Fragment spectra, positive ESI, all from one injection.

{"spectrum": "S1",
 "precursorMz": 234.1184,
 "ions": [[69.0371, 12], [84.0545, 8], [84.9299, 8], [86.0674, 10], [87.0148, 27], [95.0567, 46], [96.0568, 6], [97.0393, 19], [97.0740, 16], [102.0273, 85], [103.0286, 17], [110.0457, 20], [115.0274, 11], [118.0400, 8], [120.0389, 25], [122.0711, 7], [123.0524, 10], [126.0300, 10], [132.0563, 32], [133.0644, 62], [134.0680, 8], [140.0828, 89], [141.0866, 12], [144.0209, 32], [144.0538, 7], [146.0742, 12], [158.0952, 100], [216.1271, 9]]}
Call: By mass alone: 97.0393 C4H5N2O+. No confident formula. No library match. RT = 97 s

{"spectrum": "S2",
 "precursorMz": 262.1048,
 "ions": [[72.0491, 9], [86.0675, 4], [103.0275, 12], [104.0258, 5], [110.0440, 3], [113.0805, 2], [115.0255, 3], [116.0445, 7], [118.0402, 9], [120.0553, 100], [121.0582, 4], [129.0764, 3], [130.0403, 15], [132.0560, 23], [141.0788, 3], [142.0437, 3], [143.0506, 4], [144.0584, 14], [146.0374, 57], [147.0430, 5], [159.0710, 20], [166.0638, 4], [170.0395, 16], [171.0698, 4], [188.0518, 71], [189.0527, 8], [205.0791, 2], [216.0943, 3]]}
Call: Tentative composition C10H12N7O2+. This scan alone may not settle the call. RT = 102 s

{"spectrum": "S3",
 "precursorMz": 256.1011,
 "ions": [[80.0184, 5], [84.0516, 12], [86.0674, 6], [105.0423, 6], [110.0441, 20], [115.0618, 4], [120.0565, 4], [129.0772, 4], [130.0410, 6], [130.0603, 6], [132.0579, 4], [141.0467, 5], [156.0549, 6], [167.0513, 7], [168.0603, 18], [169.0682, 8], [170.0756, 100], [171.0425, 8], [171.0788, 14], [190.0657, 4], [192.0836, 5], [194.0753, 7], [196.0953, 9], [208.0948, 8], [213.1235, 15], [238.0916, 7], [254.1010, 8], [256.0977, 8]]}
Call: Tentative formulas, best first: C12H18NO3S+ 0.14. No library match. RT = 105 s

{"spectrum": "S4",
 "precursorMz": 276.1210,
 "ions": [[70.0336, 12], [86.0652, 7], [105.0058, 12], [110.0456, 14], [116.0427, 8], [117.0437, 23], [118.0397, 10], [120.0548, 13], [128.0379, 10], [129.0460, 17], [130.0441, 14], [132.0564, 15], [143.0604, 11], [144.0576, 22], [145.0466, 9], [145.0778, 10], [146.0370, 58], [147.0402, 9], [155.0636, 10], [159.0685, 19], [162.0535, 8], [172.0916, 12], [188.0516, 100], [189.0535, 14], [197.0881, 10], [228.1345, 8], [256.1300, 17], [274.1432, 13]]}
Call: By mass alone: 143.0604 C9H7N2+, 120.0548 C6H6N3+, 118.0397 C6H4N3+. No confident formula. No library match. RT = 89 s

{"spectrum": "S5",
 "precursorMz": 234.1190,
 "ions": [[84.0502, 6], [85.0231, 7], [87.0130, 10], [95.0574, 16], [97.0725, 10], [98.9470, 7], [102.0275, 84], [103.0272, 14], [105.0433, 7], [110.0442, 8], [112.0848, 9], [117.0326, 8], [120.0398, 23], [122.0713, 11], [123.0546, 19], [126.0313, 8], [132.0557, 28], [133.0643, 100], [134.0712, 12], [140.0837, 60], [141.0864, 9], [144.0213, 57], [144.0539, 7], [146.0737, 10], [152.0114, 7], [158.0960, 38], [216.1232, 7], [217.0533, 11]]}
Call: By mass alone: 158.0960 C11H12N+. No confident formula. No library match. RT = 100 s

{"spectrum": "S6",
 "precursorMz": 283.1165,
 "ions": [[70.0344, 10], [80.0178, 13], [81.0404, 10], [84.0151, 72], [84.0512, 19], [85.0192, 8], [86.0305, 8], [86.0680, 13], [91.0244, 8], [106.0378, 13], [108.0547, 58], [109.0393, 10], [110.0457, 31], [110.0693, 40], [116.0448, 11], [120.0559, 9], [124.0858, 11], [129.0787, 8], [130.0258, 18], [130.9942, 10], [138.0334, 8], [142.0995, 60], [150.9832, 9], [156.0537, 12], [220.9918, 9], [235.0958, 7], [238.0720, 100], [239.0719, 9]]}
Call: By mass alone: 109.0393 C5H5N2O+. No confident formula. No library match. RT = 111 s

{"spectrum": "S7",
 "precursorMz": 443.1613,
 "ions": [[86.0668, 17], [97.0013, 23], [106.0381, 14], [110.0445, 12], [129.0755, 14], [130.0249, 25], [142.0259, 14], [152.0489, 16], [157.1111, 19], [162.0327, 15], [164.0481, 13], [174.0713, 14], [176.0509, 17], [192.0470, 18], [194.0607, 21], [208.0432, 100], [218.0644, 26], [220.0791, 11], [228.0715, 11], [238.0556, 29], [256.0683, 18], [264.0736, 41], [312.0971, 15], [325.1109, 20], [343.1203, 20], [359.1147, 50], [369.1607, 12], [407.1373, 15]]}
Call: Mass differences fit C2H2O3 to 369.1607. No confident formula. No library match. RT = 89 s

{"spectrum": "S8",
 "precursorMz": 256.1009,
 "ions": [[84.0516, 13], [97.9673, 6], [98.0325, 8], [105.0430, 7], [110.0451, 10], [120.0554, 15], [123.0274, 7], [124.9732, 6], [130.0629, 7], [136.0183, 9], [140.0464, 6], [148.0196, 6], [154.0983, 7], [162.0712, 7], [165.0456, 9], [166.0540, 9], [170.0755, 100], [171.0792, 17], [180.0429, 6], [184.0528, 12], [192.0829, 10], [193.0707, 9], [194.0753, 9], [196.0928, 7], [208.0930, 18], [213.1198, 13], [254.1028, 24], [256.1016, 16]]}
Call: Tentative formulas, best first: C12H18NO3S+ 0.10. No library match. RT = 110 s

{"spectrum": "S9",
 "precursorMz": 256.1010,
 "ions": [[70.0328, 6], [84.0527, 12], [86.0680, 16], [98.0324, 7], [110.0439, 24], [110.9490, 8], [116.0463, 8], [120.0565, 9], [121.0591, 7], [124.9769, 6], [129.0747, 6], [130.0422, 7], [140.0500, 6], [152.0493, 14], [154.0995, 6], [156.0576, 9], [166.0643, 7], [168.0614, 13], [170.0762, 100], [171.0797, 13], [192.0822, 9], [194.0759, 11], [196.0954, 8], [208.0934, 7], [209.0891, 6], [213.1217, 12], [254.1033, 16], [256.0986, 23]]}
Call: Tentative formulas, best first: C12H18NO3S+ 0.12. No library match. RT = 108 s

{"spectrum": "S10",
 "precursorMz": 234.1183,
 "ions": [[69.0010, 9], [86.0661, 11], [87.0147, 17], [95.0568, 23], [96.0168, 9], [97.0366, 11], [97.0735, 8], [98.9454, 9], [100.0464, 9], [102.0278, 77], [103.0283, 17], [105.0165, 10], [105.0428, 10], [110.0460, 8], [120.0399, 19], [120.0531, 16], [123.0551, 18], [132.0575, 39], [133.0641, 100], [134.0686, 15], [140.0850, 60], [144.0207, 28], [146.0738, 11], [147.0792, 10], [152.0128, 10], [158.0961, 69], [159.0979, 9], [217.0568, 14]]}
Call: By mass alone: 158.0961 C11H12N+. No confident formula. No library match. RT = 98 s

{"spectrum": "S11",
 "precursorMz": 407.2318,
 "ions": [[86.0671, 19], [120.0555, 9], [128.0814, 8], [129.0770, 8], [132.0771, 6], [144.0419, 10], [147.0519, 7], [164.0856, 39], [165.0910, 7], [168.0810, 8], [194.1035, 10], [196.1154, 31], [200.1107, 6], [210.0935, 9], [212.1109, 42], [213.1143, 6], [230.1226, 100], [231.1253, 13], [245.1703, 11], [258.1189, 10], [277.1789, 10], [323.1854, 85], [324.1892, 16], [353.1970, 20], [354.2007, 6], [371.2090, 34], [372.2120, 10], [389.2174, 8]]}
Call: Mass differences fit 2 H2O to 371.2090. By mass alone: 128.0814 C5H10N3O+, 120.0555 C6H6N3+. No confident formula. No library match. RT = 111 s

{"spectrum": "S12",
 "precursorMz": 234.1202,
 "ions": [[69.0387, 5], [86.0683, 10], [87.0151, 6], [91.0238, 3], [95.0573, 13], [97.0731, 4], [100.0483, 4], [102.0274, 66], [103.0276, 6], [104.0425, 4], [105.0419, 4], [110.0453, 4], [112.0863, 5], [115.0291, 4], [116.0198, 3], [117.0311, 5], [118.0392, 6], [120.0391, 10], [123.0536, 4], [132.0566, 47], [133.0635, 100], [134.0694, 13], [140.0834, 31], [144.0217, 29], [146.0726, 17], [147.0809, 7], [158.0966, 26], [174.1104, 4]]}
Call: By mass alone: 158.0966 C11H12N+, 112.0863 C5H10N3+. No confident formula. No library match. RT = 103 s

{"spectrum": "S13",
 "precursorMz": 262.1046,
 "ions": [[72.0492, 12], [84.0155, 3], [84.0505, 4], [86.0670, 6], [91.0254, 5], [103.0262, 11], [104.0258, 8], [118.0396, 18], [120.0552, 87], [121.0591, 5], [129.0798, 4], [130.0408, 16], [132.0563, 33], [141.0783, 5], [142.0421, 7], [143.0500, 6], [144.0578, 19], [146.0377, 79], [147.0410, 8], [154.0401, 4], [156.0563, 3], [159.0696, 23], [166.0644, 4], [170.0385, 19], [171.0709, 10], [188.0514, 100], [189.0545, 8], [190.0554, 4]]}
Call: Tentative composition C10H12N7O2+. This scan alone may not settle the call. RT = 99 s

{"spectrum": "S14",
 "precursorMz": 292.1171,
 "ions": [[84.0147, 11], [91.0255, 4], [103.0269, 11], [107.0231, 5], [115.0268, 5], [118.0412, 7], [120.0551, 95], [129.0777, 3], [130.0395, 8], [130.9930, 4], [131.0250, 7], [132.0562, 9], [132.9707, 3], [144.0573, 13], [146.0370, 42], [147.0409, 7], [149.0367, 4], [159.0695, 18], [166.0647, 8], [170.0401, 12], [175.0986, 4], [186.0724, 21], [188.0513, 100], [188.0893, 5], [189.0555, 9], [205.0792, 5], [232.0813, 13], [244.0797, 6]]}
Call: By mass alone: 130.0395 C7H4N3+, 120.0551 C6H6N3+, 107.0231 C5H3N2O+. No confident formula. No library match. RT = 95 s

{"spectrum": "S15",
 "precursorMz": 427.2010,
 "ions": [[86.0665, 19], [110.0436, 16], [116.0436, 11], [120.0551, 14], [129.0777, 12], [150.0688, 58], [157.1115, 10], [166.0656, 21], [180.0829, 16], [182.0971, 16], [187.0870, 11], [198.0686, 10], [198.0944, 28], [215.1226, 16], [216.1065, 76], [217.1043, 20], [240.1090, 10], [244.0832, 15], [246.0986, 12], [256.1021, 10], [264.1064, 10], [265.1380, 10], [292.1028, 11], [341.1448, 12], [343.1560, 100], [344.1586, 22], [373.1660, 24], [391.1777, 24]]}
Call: Mass differences fit 2 H2O to 391.1777. By mass alone: 120.0551 C6H6N3+. No confident formula. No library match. RT = 113 s

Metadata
Species named by the depositors: Several mushrooms species
Acquired on: impact HD
Sample: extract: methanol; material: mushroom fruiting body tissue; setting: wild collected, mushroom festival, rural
Title: Mount Pisgah Mushrooms 2019 Samples
Keywords: Mushrooms, Mount Pisgah
Repository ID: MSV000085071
